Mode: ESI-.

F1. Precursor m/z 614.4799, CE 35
top (60-100%): 614.4800 [C35H68NO5S- precursor]
low (0-5%): 529.4606 [C35H61O3- (loss of H7NO2S)] 513.5083 476.1554 397.1621 376.2512 [C19H38NO4S-] 359.2240 [C19H35O4S-] 217.1963 80.9647 [HO3S-] 79.9567
Best ion formula, uncertain: C35H68NO5S-. Confidence 0.65. Retention 5.1 min.
Possible structures for C35H69NO5S [M-H]- (probability): CCCCCCCCCCCCCCC=CC(O)C(CS(=O)(=O)O)NC(=O)CCCCCCCCCCCCCCC (0.10) | none of these (0.90)

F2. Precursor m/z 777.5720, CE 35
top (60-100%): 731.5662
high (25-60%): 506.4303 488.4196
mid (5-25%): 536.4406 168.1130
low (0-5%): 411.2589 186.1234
Mass differences fit CH2O2 to 731.5662. Retention 5.2 min.

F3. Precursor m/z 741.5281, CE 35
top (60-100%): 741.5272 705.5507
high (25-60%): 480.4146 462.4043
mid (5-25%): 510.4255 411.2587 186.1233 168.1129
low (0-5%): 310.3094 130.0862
Mass differences fit HCl to 705.5507. Retention 5.2 min.

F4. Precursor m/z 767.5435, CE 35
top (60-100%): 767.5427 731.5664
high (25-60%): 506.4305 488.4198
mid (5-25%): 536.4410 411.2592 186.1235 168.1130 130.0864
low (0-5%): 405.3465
Mass differences fit HCl to 731.5664. Retention 5.3 min.

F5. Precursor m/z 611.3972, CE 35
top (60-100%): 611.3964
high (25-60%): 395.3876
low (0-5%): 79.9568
Ranked ion formulas (unconfirmed): C34H59O7S- (score 0.08, explains 79%). Retention 5.4 min.

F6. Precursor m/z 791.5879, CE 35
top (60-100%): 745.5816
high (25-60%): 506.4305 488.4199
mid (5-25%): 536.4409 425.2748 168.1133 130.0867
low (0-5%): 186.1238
Mass differences fit CH2O2 to 745.5816. Retention 5.4 min.

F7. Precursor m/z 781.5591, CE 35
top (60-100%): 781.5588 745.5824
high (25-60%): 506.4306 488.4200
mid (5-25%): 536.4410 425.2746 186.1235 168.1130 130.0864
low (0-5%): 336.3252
Mass differences fit HCl to 745.5824. Retention 5.4 min.

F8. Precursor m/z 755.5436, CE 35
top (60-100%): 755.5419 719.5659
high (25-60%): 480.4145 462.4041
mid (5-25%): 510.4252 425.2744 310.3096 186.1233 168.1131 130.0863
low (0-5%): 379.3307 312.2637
Mass differences fit HCl to 719.5659. Retention 5.4 min.

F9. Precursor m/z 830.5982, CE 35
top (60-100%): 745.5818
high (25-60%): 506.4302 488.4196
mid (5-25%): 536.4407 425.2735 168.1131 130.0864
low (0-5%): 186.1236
No confident match or formula. Retention 5.5 min.

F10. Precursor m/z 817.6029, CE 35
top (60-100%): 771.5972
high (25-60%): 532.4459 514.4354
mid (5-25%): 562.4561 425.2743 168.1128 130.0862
Mass differences fit CH2O2 to 771.5972. Retention 5.6 min.

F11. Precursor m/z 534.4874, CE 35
top (60-100%): 534.4880 [C34H64NO3- precursor] 295.2264 [C18H31O3-]
high (25-60%): 517.4611 [C34H61O3- (loss of NH3)]
mid (5-25%): 410.7375 326.1667 248.2563 247.1885 217.0184
Best ion formula, uncertain: C34H64NO3-. Confidence 0.59. Retention 5.7 min.

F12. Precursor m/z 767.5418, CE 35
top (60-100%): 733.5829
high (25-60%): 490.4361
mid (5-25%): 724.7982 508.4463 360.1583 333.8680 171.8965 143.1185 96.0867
Best ion formula, uncertain: C40H80O11P-. Much of the strong signal is not assigned to this ion. Retention 6.2 min.

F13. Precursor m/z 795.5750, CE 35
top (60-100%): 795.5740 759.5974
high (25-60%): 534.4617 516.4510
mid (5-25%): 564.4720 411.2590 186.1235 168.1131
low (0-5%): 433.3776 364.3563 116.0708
Mass differences fit HCl to 759.5974. Retention 6.3 min.

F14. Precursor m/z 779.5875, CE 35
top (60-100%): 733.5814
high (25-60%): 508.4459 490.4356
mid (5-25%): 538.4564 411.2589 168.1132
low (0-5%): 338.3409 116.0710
Mass differences fit CH2O2 to 733.5814. Retention 6.3 min.

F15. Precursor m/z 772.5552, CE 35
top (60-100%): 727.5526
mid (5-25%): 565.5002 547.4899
Ion formula C42H78NO11-; adduct and structure open. Much of the strong signal is not assigned to this ion. Retention 6.3 min.

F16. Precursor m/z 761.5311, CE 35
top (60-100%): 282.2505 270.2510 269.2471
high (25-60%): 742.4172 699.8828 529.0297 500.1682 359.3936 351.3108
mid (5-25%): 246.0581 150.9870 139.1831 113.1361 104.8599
C41H78O10P-; most likely C41H79O10P as [M-H]-. No structure assigned. Much of the strong signal is not assigned to this ion. Retention 6.4 min.

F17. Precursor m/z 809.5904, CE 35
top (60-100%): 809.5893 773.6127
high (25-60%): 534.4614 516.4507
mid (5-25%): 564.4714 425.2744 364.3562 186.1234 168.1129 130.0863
Mass differences fit HCl to 773.6127. Retention 6.5 min.

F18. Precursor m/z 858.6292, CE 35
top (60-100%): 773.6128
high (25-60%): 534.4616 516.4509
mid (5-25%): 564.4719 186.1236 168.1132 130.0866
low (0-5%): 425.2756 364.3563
No confident match or formula. Retention 6.5 min.

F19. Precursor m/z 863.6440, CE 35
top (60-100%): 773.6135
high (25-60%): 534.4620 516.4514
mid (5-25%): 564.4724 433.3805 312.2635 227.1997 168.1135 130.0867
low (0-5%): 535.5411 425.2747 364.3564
Unknown. Retention 6.5 min.

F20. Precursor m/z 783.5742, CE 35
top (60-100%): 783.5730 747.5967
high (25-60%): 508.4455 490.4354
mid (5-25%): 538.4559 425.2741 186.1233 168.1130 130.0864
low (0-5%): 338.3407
Mass differences fit HCl to 747.5967. Retention 6.6 min.

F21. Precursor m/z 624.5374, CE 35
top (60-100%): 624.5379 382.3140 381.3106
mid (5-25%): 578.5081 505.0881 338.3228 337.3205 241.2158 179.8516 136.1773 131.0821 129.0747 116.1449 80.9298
Ion formula C37H71N2O5-; adduct and structure open. What was isolated is the M+1 isotope of that ion. The spectrum may be mixed. Retention 6.6 min.

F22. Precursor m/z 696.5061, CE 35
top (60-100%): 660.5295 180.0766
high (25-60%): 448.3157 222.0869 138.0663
Mass differences fit HCl to 660.5295. Retention 6.7 min.

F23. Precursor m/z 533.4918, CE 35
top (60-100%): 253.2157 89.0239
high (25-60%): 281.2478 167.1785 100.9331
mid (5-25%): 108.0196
Ranked ion formulas (unconfirmed): C35H65O3- (score 0.84, explains 62%). The first would be C35H66O3 as [M-H]-. If C35H65O3-: fragment formulas: 281.2478 C18H33O2-, 253.2157 C16H29O2-, 89.0239 C3H5O3-. Retention 6.9 min.

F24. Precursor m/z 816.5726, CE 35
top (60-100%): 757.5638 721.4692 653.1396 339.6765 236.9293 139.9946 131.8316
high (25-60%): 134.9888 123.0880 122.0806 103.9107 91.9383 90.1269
Best ion formula, uncertain: C44H83NO10P-. Much of the strong signal is not assigned to this ion. Retention 7.0 min.

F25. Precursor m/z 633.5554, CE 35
top (60-100%): 587.5497 [C38H71N2O2- (loss of CH2O2)] 587.4880 [C37H65NO4-•]
high (25-60%): 520.2088 283.2630 [C18H35O2-] 161.9529 77.9596
Best ion formula, uncertain: C39H73N2O4-. Confidence 0.57. Retention 7.1 min.

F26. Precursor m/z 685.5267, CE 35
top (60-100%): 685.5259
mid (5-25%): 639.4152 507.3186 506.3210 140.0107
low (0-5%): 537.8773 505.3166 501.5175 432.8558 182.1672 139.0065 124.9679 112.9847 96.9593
Probably PE-Cer 36:2;O2, C38H75N2O6P, as [M-H]-. Retention 7.2 min.

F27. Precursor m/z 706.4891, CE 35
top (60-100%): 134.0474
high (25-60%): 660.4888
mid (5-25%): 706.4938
Best ion formula, uncertain: C41H64N5O5-. A better scan would help confirm this. Confidence 0.70. Retention 7.2 min.
Possible structures for C40H63N5O3 [M+HCOO]- (probability): adenosylhopane, CC(CCC1OC(n2cnc3c(N)ncnc32)C(O)C1O)C1CCC2(C)C1CCC1(C)C2CCC2C3(C)CCCC(C)(C)C3CCC21C (0.22) | CC(CCC1OC(n2cnc3c(N)ncnc32)C(O)C1O)C1CC2CCC3(C)C(CCC4C5(C)CCCC(C)(C)C5CCC43C)C2(C)C1 (0.06) | none of these (0.72)

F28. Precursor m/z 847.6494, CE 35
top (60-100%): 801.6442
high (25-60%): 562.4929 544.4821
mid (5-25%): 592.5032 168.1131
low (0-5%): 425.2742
Mass differences fit CH2O2 to 801.6442. Retention 7.5 min.

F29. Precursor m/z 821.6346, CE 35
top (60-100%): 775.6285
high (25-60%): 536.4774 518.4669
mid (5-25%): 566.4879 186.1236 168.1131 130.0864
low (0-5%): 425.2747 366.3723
Mass differences fit CH2O2 to 775.6285. Retention 7.5 min.

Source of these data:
Source: Homo sapiens
Acquired on: Obitrap ID-X Tribrid
Time: 872 days post-mortem
Method: HILIC, negative ESI, metabolomics
Material: tibial bone
Decomposition stage: Skeletonised
Clinical group: deceased body donor
Data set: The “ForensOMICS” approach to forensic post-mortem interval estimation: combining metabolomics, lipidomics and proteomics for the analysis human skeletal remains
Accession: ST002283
